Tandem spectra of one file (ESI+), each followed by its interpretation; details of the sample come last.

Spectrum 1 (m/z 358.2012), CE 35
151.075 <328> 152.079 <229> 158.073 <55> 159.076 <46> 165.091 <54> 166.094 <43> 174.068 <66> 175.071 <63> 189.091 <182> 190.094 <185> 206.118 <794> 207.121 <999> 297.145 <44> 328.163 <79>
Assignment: Low-mass fragments fit 165.091 C10H13O2+, 151.075 C9H11O2+. No formula scored well. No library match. tR 424 s.

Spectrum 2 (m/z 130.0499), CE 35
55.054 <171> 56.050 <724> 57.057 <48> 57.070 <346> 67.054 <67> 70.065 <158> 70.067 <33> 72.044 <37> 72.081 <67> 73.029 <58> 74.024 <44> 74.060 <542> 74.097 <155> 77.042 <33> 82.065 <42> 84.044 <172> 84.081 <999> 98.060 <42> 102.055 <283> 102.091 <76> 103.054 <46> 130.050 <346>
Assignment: Composition C5H8NO3+; not identified further. Class: Carboxylic acids and derivatives. Possibly formed in the source. Estimated probability 0.95. tR 430 s.
Peak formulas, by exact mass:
- 55.054 = C4H7+ loss of CHNO3
- 56.050 = C3H6N+ loss of C2H2O3
- 73.029 = C3H5O2+ loss of C2H3NO
- 74.024 = C2H4NO2+ loss of C3H4O
- 74.060 = C3H8NO+ loss of C2O2
- 84.044 = C4H6NO+ loss of CH2O2
- 102.055 = C4H8NO2+ loss of CO
- 130.050 = C5H8NO3+ precursor

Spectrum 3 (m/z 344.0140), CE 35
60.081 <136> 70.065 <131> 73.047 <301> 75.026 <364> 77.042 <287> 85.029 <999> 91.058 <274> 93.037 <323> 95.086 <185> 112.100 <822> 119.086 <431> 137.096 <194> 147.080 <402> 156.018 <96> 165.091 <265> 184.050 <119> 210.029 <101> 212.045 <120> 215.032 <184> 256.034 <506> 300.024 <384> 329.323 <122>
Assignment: Losses from the precursor: CO2 to 300.024. Low-mass fragments fit 137.096 C9H13O+, 119.086 C9H11+, 95.086 C7H11+, 85.029 C4H5O2+, 70.065 C4H8N+, 60.081 C3H10N+. No formula scored well. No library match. The spectrum may be mixed. tR 433 s.

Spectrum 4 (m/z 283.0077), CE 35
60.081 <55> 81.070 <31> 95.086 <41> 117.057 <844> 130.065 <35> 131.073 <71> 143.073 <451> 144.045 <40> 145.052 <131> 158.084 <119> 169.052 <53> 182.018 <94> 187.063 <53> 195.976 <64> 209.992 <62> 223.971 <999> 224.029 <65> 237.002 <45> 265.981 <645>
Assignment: Tentatively 5-Bromo-tryptophan, NC(Cc1c[nH]c2ccc(Br)cc12)C(=O)O or a related isomer (C11H11BrN2O2, [M+H]+). Class: Indoles and derivatives. Estimated probability 0.51. tR 440 s.
Possible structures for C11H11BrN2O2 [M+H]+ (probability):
- 22% 5-Bromo-tryptophan, NC(Cc1c[nH]c2ccc(Br)cc12)C(=O)O
- 18% 2-amino-3-(6-bromo-1H-indol-3-yl)propanoic acid, NC(Cc1c[nH]c2cc(Br)ccc12)C(=O)O
- 60% not listed
Peak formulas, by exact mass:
- 95.086 = C7H11+
- 117.057 = C8H7N+•
- 143.073 = C10H9N+•
- 144.045 = C9H6NO+
- 145.052 = C9H7NO+•
- 158.084 = C10H10N2+•
- 195.976 = C8H7BrN+ loss of C3H5NO2
- 209.992 = C9H9BrN+ loss of C2H3NO2
- 223.971 = C9H7BrNO+ loss of C2H5NO
- 237.002 = C10H10BrN2+ loss of CH2O2
- 265.981 = C11H9BrNO2+ loss of NH3

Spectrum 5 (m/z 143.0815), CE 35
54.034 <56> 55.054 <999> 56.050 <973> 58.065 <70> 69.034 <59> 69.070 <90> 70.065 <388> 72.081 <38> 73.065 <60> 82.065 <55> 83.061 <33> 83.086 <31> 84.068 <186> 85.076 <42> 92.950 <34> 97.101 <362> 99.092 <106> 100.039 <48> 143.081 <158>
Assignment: Tentatively 1,5,6,7,8,8a-hexahydro-[1,3]oxazolo[3,4-a]pyrazin-3-one, O=C1OCC2CNCCN12 or a related isomer (C6H10N2O2, [M+H]+). Estimated probability 0.52. tR 441 s.
Possible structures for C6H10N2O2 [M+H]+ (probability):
- 21% 1,5,6,7,8,8a-hexahydro-[1,3]oxazolo[3,4-a]pyrazin-3-one, O=C1OCC2CNCCN12
- 79% not listed
Peak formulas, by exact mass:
- 54.034 = C3H4N+ loss of C3H7NO2
- 55.054 = C4H7+ loss of C2H4N2O2
- 56.050 = C3H6N+ loss of C3H5NO2
- 58.065 = C3H8N+ loss of C3H3NO2
- 69.034 = C4H5O+ loss of C2H6N2O
- 69.070 = C5H9+ loss of CH2N2O2
- 70.065 = C4H8N+ loss of C2H3NO2
- 73.065 = C4H9O+ loss of C2H2N2O
- 82.065 = C5H8N+ loss of CH3NO2
- 85.076 = C4H9N2+ loss of C2H2O2
- 99.092 = C5H11N2+ loss of CO2
- 100.039 = C4H6NO2+ loss of C2H5N
- 143.081 = C6H11N2O2+ precursor

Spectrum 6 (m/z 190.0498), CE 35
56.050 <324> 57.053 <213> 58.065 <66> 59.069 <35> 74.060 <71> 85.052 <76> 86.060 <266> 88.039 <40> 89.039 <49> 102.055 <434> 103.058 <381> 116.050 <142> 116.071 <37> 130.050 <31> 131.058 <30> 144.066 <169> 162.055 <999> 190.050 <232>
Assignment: Ion C10H8NO3+, likely [M+H]+ of C10H7NO3; structure open. The spectrum may be mixed. tR 442 s.

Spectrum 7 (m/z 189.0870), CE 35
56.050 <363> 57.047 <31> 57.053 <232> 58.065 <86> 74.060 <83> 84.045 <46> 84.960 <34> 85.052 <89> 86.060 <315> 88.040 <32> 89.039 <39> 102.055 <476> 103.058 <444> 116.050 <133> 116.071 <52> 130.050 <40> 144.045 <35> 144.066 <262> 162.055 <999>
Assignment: Composition C7H13N2O4+; not identified further. Much of the strong signal is not assigned to this ion. tR 447 s.

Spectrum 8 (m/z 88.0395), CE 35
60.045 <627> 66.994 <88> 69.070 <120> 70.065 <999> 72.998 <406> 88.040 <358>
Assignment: Ion C3H6NO2+, likely [M+H]+ of C3H5NO2; structure open. The spectrum may be mixed. tR 450 s.

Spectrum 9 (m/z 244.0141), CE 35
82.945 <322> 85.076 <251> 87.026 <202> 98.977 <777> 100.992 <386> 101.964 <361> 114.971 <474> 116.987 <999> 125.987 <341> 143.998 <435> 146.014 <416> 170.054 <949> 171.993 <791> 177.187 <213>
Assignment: Probably not a sample metabolite as such: iron adduct ion, FeC7H12N2O4+. Estimated probability 0.89. tR 451 s.

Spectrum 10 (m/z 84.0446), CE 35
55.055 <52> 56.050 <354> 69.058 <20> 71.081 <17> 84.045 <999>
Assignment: Ion C4H6NO+, likely [M+H]+ of C4H5NO; structure open. Estimated probability 0.80. tR 454 s.
Peak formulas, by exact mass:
- 56.050 = C3H6N+ loss of CO
- 84.045 = C4H6NO+ precursor

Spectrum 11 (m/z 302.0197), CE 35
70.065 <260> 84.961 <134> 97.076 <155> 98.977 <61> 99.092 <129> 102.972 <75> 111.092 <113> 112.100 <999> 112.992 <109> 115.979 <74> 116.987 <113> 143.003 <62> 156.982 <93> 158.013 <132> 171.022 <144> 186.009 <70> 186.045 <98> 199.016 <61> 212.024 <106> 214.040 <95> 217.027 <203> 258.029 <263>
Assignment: Probably not a sample metabolite as such: iron adduct ion, FeC9H14N2O6+. This scan alone may not settle the call. Estimated probability 0.75. tR 456 s.

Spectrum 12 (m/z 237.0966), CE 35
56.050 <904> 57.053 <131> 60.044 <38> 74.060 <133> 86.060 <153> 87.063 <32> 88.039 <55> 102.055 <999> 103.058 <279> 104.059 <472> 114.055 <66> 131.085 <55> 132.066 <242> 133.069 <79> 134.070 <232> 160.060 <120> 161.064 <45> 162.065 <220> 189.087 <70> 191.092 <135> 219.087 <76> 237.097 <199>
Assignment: Losses from the precursor: CH2O2 to 191.092, C2H5NO2 to 162.065. Low-mass fragments fit 160.060 C6H10NO4+, 132.066 C5H10NO3+, 114.055 C5H8NO2+, 102.055 C4H8NO2+, 88.039 C3H6NO2+, 86.060 C4H8NO+, 74.060 C3H8NO+, 56.050 C3H6N+. No formula scored well. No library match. tR 459 s.

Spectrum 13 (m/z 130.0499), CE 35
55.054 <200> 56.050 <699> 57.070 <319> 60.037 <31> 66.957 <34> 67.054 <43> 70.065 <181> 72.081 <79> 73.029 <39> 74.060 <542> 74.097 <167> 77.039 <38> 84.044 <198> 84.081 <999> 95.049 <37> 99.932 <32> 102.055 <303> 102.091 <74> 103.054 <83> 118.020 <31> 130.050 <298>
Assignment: Composition C5H8NO3+; not identified further. Class: Carboxylic acids and derivatives. Estimated probability 0.95. The spectrum may be mixed. tR 459 s.
Peak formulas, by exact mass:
- 55.054 = C4H7+ loss of CHNO3
- 56.050 = C3H6N+ loss of C2H2O3
- 74.060 = C3H8NO+ loss of C2O2
- 84.044 = C4H6NO+ loss of CH2O2
- 102.055 = C4H8NO2+ loss of CO
- 130.050 = C5H8NO3+ precursor

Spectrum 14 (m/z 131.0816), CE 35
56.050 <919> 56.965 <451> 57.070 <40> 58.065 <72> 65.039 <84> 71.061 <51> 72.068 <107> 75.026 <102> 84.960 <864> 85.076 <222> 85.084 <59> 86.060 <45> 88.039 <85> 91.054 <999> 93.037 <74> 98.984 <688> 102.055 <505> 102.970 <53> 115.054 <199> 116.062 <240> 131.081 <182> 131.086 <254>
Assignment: Ion C5H11N2O2+, likely [M+H]+ of C5H10N2O2; structure open. Much of the strong signal is not assigned to this ion. The spectrum may be mixed. tR 460 s.

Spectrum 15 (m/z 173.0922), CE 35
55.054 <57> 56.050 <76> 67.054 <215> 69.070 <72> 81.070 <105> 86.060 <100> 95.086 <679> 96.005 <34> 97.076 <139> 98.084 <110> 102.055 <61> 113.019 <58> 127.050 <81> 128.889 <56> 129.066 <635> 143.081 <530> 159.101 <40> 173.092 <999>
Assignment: Composition C7H13N2O3+; not identified further. Estimated probability 0.98. tR 461 s.
Peak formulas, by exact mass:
- 55.054 = C4H7+
- 56.050 = C3H6N+
- 67.054 = C5H7+
- 69.070 = C5H9+
- 81.070 = C6H9+ loss of CH4N2O3
- 86.060 = C4H8NO+ loss of C3H5NO2
- 97.076 = C5H9N2+ loss of C2H4O3
- 102.055 = C4H8NO2+ loss of C3H5NO
- 127.050 = C5H7N2O2+ loss of C2H6O
- 129.066 = C5H9N2O2+ loss of C2H4O
- 143.081 = C6H11N2O2+ loss of CH2O
- 173.092 = C7H13N2O3+ precursor

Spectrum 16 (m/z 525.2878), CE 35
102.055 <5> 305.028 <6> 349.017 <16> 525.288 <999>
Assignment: Composition C22H46NaO12+; not identified further. Another ion of the same compound would help confirm this. tR 461 s.

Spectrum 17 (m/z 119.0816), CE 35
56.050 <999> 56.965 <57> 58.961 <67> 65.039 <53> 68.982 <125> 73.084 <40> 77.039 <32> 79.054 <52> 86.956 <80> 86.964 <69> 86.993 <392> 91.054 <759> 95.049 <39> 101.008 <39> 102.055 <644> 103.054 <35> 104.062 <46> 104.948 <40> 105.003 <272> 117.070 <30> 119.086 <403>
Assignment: Ion C4H11N2O2+, likely [M+H]+ of C4H10N2O2; structure open. Class: Carboxylic acids and derivatives. Estimated probability 0.80. The spectrum may be mixed. tR 464 s.
Possible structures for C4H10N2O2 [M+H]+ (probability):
- 47% 2,4-Diaminobutyric acid, NCCC(N)C(=O)O
- 15% N-(2-Aminoethyl)glycine, NCCNCC(=O)O
- 3% 2,3-diaminobutanoic acid, CC(N)C(N)C(=O)O
- 35% not listed
Peak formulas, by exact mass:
- 56.050 = C3H6N+ loss of CH5NO2
- 102.055 = C4H8NO2+ loss of NH3

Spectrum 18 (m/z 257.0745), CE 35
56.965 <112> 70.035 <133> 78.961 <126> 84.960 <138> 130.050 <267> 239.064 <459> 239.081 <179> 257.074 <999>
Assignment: [M+Na]+ of C8H14N2O6; best candidate, uncertain: Ethylenediaminetriacetic acid, O=C(O)CNCCN(CC(=O)O)CC(=O)O. Class: Carboxylic acids and derivatives. Another ion of the same compound would help confirm this. Estimated probability 0.56. tR 466 s.
Peak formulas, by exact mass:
- 130.050 = C5H8NO3+
- 239.064 = C8H12N2NaO5+ loss of H2O
- 257.074 = C8H14N2NaO6+ precursor

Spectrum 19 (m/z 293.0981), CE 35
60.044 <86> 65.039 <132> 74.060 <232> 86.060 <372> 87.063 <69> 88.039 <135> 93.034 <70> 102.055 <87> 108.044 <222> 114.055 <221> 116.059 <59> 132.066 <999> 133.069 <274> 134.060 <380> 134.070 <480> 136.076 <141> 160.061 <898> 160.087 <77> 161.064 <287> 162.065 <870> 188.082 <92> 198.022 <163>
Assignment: [M+H]+ of C10H16N2O8, probably EDTA, O=C(O)CN(CCN(CC(=O)O)CC(=O)O)CC(=O)O. Class: Carboxylic acids and derivatives. Estimated probability 0.75. tR 470 s.
Possible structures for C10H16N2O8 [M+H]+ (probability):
- 75% EDTA, O=C(O)CN(CCN(CC(=O)O)CC(=O)O)CC(=O)O
- 3% CC(N(CC(=O)O)CC(=O)O)N(CC(=O)O)CC(=O)O
- 22% not listed
Peak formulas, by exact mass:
- 60.044 = C2H6NO+
- 65.039 = C5H5+
- 74.060 = C3H8NO+
- 86.060 = C4H8NO+
- 88.039 = C3H6NO2+
- 93.034 = C6H5O+
- 102.055 = C4H8NO2+
- 108.044 = C6H6NO+
- 114.055 = C5H8NO2+
- 132.066 = C5H10NO3+
- 134.060 = C8H8NO+
- 160.061 = C6H10NO4+ from *CCN(CC(=O)O)CC(=O)O

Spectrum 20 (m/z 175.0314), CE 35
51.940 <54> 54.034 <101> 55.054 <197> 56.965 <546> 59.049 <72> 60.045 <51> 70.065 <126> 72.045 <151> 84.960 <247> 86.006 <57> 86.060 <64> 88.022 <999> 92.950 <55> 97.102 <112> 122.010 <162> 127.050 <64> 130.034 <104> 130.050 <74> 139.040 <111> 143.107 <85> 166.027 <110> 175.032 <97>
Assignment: Possibly a dimer of the ion at 88.022. Low-mass fragments fit 130.050 C5H8NO3+. No formula scored well. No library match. tR 475 s.

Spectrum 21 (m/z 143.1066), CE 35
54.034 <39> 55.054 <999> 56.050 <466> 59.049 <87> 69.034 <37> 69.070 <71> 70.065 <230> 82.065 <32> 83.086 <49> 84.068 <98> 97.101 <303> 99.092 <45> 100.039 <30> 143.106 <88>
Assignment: Losses from the precursor: CH2O2 to 97.101. Low-mass fragments fit 97.101 C7H13+, 70.065 C4H8N+, 69.070 C5H9+, 59.049 C3H7O+, 55.054 C4H7+. No formula scored well. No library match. tR 476 s.

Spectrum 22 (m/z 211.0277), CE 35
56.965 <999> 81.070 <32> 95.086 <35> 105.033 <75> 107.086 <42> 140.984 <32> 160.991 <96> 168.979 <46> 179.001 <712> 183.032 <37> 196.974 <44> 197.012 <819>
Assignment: Probably not a sample metabolite as such: calcium adduct ion, CaC8H11O4+. Estimated probability 0.65. The spectrum may be mixed. tR 476 s.

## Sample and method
Mass spectrometer: Thermo Orbitrap ID-X tribrid
Run details: run type: pooled QC; chromatography: Reversed phase; Thermo Accucore C18 (100 2.1mm, 2.6um); material: Blood (plasma)
Study: Metabolomics of COVID patients
